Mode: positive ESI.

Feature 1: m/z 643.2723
[247.1077,100] "C13H15N2O3+"
[203.0816,41] "C11H11N2O2+"
[348.1562,33] "C17H22N3O5+"
[643.2749,27] "C30H39N6O10+ precursor"
[221.1284,27] "C12H17N2O2+"
[216.0979,26] "C8H14N3O4+"
[296.1240,22] "C13H18N3O5+"
[360.1186,19] "C17H18N3O6+"
[304.1284,19] "C13H16N6O3+•"
[146.1178,17] "C7H16NO2+"
[202.0866,17] "C12H12NO2+"
[182.0817,15] "C9H12NO3+"
[129.0659,15] "C5H9N2O2+"
[397.1752,14]
[216.1230,14] "C10H18NO4+"
[136.0761,13] "C8H10NO+"
[380.1458,13] "C17H22N3O7+"
[279.0980,12] "C13H15N2O5+"
What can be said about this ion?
Best ion formula, uncertain: C30H39N6O10+. Retention 3.9 min.

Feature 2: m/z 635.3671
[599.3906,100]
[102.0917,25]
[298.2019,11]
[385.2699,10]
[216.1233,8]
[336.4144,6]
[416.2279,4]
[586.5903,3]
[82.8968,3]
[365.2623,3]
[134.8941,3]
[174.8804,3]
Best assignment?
Mass differences fit HCl to 599.3906. Low-mass fragments fit 102.0917 C5H12NO+. Retention 3.8 min.

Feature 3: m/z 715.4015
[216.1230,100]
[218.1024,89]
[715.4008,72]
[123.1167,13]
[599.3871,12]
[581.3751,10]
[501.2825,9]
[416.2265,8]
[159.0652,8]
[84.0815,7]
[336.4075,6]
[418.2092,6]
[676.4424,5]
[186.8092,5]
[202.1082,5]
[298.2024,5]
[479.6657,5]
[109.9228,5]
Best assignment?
Low-mass fragments fit 123.1167 C9H15+, 84.0815 C5H10N+. Retention 3.8 min.

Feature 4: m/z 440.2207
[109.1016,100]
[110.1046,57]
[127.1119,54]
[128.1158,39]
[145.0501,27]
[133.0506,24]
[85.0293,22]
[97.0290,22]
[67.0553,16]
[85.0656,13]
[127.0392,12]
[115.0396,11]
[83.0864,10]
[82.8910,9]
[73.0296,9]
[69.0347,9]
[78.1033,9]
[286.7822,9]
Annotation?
Ion formula C19H35O11+; adduct and structure open. Likely class: Fatty Acyls. What was isolated is the M+1 isotope of that ion. Retention 3.6 min.

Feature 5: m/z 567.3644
[567.3641,100] "C30H51N2O8+ precursor"
[485.2858,39] "C24H41N2O8+ (C6H10 lost)"
[202.1076,26] "C9H16NO4+"
[123.1169,4] "C9H15+"
[511.3051,3]
[324.2184,3] "C18H30NO4+"
[367.2599,2] "C20H35N2O4+"
[284.1862,2] "C15H26NO4+"
[445.2556,2] "C21H37N2O8+"
[327.2304,2]
[84.0813,2] "C5H10N+"
[385.2683,2]
[391.0656,1]
[479.2936,1]
[82.8778,1]
[81.0707,1]
[162.0768,1]
[546.7811,1]
Best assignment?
Ion C30H51N2O8+, likely [M+H]+ of C30H50N2O8; structure open. Retention 3.8 min.

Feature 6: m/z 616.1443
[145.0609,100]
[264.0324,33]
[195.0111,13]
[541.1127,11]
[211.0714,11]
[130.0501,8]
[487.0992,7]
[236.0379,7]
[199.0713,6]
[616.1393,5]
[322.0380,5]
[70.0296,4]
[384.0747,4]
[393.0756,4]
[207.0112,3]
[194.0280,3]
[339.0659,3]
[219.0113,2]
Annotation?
Mass differences fit C2H5NO2 to 541.1127. Low-mass fragments fit 145.0609 C5H9N2O3+, 130.0501 C5H8NO3+. Retention 3.8 min.

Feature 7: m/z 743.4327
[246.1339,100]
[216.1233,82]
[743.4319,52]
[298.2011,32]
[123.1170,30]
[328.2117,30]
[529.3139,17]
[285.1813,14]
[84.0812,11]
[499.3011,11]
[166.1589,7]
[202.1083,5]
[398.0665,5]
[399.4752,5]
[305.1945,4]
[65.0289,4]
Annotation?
Low-mass fragments fit 166.1589 C11H20N+, 123.1170 C9H15+, 84.0812 C5H10N+. Formula candidates: C37H63N2O13+ (score 0.20, explains 90%). Retention 4.0 min.

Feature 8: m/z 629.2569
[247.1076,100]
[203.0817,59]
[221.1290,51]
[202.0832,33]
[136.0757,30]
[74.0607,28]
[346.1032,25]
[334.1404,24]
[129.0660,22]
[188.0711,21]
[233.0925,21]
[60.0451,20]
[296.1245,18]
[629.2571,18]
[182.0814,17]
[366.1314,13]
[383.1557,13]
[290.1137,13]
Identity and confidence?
Low-mass fragments fit 136.0757 C8H10NO+, 129.0660 C5H9N2O2+, 74.0607 C3H8NO+. Often a marker: 136.0757 (tyrosine immonium); isomers are possible. Formula candidates: C27H42N4O11P+ (score 0.08, explains 95%). Retention 3.9 min.

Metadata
Study organism: Viridiplantae
Instrument: Orbitrap Fusion
Study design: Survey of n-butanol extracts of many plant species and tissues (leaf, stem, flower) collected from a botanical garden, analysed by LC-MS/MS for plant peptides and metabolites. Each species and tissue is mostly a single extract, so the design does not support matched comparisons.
Setting: botanical garden, adult live plants
Dataset: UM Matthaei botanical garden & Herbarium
